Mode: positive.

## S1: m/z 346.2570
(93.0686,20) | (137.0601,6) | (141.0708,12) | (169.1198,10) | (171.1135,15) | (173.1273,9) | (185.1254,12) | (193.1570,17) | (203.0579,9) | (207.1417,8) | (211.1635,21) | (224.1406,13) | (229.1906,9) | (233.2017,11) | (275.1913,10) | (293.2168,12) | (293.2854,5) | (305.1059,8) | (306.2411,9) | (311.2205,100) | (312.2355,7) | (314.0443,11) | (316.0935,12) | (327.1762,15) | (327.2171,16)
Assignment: Ion formula probably C18H36NO5+. This scan alone may not settle the call. Observed at 3.9 min.

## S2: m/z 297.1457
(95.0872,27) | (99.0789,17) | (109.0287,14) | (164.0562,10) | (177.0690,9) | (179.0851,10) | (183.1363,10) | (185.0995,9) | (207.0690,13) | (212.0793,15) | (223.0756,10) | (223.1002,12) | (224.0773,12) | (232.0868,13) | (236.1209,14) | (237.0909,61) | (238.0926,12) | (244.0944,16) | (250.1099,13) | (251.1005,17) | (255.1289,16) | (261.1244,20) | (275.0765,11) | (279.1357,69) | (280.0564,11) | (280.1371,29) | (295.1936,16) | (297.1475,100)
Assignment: The ion is C19H21O3+. This scan alone may not settle the call. Observed at 4.0 min.

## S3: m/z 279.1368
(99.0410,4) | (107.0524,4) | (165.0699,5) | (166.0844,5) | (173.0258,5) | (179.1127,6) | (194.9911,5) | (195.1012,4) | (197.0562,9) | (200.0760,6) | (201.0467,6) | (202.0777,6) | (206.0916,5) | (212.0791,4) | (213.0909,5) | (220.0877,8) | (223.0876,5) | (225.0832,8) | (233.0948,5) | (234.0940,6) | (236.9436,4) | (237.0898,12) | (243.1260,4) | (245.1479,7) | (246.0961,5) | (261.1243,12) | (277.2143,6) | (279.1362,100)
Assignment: Ion formula probably C19H19O2+. This scan alone may not settle the call. Observed at 4.0 min.

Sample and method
Sample origin: Homo sapiens
MS platform: maXis
Study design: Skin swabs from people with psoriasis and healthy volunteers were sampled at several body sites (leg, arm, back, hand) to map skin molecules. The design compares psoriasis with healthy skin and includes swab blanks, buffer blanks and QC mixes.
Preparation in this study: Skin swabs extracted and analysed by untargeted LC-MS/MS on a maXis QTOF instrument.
Clinical group: healthy
Material: skin swab
Title: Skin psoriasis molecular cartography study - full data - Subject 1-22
